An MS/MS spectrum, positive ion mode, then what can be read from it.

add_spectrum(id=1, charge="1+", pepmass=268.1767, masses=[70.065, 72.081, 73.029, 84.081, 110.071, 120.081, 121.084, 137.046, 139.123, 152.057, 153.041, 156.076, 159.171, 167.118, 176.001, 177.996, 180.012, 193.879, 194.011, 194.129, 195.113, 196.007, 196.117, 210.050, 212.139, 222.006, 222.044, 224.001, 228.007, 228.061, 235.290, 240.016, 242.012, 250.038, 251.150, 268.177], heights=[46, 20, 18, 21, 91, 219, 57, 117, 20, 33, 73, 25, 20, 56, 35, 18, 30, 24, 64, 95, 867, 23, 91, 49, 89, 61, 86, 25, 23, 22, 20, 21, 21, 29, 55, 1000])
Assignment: Best ion formula, uncertain: C12H22N5O2+. (p = 0.55). RT 0.5 min.
Peaks:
  70.065 C4H8N+
  110.071 C5H8N3+
  120.081 C8H10N+
  137.046 C5H5N4O+
  153.041 C5H5N4O2+
  167.118 C9H15N2O+
  194.129 C10H16N3O+ loss of C2H6N2O
  195.113 C10H15N2O2+ loss of C2H7N3
  212.139 C10H18N3O2+ loss of C2H4N2
  251.150 C12H19N4O2+ loss of NH3
  268.177 C12H22N5O2+ precursor

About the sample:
Sample origin: Homo sapiens
Instrument: Q Exactive
Preparation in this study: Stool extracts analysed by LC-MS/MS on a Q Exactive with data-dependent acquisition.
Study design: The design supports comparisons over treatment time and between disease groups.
Time: week 3
Material: feces
Clinical group: inflammatory bowel disease
Dataset: Untargeted Metabolomics Samples UCSD
Accession: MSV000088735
